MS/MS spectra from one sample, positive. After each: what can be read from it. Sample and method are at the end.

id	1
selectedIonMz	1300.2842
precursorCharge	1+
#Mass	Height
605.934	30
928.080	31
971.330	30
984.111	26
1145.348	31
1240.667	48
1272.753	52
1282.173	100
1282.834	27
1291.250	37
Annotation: Ion formula probably C84H167N2O6+. Another ion of the same compound would help confirm this. Some main peaks are unassigned, so the spectrum may be mixed. Observed at 3886 s.

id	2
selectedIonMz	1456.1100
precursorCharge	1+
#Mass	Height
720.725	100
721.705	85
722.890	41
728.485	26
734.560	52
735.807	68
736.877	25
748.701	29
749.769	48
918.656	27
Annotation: Ion formula probably C82H157N2O14P2+. Another ion of the same compound would help confirm this. Some main peaks are unassigned, so the spectrum may be mixed. Observed at 3404 s.

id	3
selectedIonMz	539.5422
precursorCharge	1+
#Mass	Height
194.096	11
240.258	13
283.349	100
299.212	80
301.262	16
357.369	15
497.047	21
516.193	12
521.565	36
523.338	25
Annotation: Ion formula probably C34H69N2O2+. What was isolated is the M+2 isotope of that ion. Observed at 3352 s.

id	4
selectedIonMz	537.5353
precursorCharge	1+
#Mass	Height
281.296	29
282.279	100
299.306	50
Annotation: [M+H]+ of C34H68N2O2; a weak lead is N-[2-(hexadecanoylamino)ethyl]hexadecanamide, CCCCCCCCCCCCCCCC(=O)NCCNC(=O)CCCCCCCCCCCCCCC or something close to it. Class: Fatty Acyls. Estimated probability 0.51. Observed at 3344 s.
Structure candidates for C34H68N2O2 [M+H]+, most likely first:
  N-[2-(hexadecanoylamino)ethyl]hexadecanamide, CCCCCCCCCCCCCCCC(=O)NCCNC(=O)CCCCCCCCCCCCCCC 51%
  2-hexyl-N-[2-(2-hexyldecanoylamino)ethyl]decanamide, CCCCCCCCC(CCCCCC)C(=O)NCCNC(=O)C(CCCCCC)CCCCCCCC 4%
  not listed 45%
Peaks:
  299.306 C18H39N2O+
  282.279 C18H36NO+
  281.296 C18H37N2+

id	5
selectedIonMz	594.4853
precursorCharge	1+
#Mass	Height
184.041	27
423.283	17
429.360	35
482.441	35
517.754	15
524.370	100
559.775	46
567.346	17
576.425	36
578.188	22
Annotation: Composition C32H69NO6P+; not identified further. A better scan would help confirm this. Observed at 2902 s.

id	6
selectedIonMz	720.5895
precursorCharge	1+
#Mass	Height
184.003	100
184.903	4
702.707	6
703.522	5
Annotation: Ion formula probably C40H83NO7P+. Observed at 3942 s.

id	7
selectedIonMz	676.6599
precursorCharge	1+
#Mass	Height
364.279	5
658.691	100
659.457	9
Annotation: Composition C44H86NO3+; not identified further. A better scan would help confirm this. Some main peaks are unassigned, so the spectrum may be mixed. Observed at 3873 s.

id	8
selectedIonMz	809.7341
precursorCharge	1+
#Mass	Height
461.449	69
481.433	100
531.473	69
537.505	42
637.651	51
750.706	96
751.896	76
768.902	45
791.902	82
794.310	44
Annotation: Ion formula probably C49H97N2O6+. Another ion of the same compound would help confirm this. Observed at 4137 s.

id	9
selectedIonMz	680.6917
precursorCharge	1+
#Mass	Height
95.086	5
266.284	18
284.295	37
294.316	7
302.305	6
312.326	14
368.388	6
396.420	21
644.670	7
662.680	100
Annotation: Likely the lipid Cer 44:0;O2 (C44H89NO3, [M+H]+). Estimated probability 0.73. Observed at 4008 s.
Peaks:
  662.680 C44H88NO2+
  644.670 C44H86NO+
  396.420 C26H54NO+
  368.388 C24H50NO+
  312.326 C20H42NO+
  302.305 C18H40NO2+
  294.316 C20H40N+
  284.295 C18H38NO+
  266.284 C18H36N+
  95.086 C7H11+

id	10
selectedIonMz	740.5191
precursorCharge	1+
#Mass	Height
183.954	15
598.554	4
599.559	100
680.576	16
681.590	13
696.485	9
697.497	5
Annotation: Composition C41H75NO8P+; not identified further. A better scan would help confirm this. Observed at 3091 s.

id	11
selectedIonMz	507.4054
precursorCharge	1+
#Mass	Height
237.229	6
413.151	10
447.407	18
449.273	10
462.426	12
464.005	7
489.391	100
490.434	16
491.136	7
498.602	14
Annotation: Formula candidates: C31H55O5+ (score 0.34, explains 16%). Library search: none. Observed at 2612 s.

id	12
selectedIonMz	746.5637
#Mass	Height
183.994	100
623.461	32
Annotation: Formula candidates: C48H77NO3P+ (score 0.09, explains 54%). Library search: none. Observed at 3126 s.

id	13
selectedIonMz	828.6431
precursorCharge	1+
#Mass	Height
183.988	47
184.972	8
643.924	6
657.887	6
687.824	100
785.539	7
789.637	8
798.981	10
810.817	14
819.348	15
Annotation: Composition C47H91NO8P+; not identified further. A better scan would help confirm this. Some main peaks are unassigned, so the spectrum may be mixed. Observed at 3844 s.

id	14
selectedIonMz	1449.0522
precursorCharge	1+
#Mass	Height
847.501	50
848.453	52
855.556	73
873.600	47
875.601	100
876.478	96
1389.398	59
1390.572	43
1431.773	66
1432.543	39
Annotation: Ion formula probably C79H152NO17P2+. Some main peaks are unassigned, so the spectrum may be mixed. Observed at 3999 s.

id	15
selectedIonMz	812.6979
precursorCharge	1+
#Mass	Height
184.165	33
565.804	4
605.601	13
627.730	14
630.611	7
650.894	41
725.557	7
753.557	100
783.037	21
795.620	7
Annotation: Ion formula probably C48H94NO8+. Some main peaks are unassigned, so the spectrum may be mixed. Observed at 3642 s.

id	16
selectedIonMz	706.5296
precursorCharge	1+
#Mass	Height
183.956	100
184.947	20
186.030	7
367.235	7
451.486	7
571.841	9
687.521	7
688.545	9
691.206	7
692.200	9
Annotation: Formula candidates: C38H78NO6P2+ (score 0.16, explains 42%). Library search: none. Observed at 2702 s.

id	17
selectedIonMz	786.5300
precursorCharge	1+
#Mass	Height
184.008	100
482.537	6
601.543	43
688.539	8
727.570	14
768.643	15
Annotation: Ion formula probably C42H77NO10P+. A better scan would help confirm this. Observed at 2844 s.

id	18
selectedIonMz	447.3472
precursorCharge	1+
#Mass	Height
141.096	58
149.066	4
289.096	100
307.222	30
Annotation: Ion formula probably C28H47O4+. Some main peaks are unassigned, so the spectrum may be mixed. Observed at 3128 s.

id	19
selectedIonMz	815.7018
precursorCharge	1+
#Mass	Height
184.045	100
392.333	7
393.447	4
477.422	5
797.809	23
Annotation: Ion formula probably C47H96N2O6P+. Estimated probability 0.76. Observed at 4047 s.
Peaks:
  393.447 C28H57+
  392.333 C28H42N+

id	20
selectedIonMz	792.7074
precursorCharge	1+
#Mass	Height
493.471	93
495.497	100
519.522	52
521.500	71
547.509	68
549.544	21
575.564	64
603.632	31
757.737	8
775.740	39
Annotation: Ion formula probably C49H94NO6+. Observed at 4087 s.

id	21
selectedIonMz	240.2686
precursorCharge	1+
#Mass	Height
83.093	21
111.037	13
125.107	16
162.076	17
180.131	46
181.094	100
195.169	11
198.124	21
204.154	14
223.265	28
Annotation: No confident formula. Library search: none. Observed at 3712 s.

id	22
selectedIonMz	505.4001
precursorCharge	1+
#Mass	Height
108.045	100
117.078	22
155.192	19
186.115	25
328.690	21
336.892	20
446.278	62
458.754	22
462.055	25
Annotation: Ion formula probably C30H53N2O4+. A better scan would help confirm this. Observed at 3621 s.

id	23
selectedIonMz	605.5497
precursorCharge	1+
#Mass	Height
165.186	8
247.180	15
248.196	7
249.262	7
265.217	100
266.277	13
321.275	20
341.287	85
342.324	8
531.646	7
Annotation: Composition C39H73O4+; not identified further. A better scan would help confirm this. Observed at 3101 s.

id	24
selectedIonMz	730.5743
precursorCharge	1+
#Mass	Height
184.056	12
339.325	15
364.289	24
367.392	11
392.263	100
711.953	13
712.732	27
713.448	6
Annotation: Ion formula probably C41H81NO7P+. Class: Glycerophospholipids. Estimated probability 0.56. Observed at 3777 s.
Peaks:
  367.392 C25H51O+
  339.325 C22H43O2+

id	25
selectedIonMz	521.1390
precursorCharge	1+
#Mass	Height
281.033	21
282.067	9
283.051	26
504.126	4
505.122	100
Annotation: Formula candidates: C23H25N2O12+ (score 0.11, explains 85%). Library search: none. Observed at 3225 s.

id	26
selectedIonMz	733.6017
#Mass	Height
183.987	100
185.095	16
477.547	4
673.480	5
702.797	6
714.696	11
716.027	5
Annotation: Ion formula probably C41H84N2O6P+. What was isolated is the M+2 isotope of that ion. Observed at 3208 s.

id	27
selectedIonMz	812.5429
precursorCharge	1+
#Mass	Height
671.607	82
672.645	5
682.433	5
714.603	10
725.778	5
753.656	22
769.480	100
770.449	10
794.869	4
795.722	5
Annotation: Ion formula probably C44H79NO10P+. Some main peaks are unassigned, so the spectrum may be mixed. Observed at 3093 s.

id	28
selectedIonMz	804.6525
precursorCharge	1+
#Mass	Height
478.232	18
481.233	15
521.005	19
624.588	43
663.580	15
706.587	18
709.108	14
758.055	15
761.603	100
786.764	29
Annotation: Ion formula probably C45H91NO8P+. A better scan would help confirm this. Observed at 3578 s.

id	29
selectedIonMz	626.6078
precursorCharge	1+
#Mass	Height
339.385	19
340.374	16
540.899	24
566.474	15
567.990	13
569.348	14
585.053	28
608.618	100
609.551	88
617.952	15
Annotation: Ion formula probably C39H80NO4+. Observed at 3891 s.

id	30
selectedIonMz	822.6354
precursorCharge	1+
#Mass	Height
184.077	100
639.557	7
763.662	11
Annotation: Ion formula probably C48H89NO7P+. Observed at 3442 s.

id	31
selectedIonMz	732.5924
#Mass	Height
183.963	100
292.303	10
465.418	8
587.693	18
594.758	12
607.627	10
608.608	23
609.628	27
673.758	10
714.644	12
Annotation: Formula candidates: C41H83NO7P+ (score 0.14, explains 38%). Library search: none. Observed at 3474 s.

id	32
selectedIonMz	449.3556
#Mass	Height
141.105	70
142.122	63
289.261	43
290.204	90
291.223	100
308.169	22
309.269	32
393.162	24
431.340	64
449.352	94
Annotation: No confident formula. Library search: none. Observed at 2825 s.

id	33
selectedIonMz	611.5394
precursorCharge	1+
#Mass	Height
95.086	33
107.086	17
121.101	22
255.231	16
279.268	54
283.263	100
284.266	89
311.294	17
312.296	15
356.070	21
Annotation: Low-mass fragments fit 121.101 C9H13+, 107.086 C8H11+, 95.086 C7H11+. No confident formula. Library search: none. Observed at 3366 s.

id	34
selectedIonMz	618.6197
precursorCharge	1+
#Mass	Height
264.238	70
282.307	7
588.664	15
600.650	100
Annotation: Composition C41H80NO2+; not identified further. A better scan would help confirm this. Some main peaks are unassigned, so the spectrum may be mixed. Observed at 3823 s.

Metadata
Organism or sample type: Homo sapiens
Acquired on: LTQ Orbitrap Velos
Preparation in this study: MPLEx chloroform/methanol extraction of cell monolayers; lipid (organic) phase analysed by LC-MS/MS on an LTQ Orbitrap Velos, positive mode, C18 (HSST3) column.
Run details: treatment: pandemic H1N1 influenza virus (Cal04); method: lipidomics LC-MS/MS, positive mode, C18 column, LTQ Orbitrap Velos; extract: MPLEx chloroform/methanol, organic phase (lipids); strain: Calu-3; material: cultured lung cells, lipid extract; time: 48 h
Study: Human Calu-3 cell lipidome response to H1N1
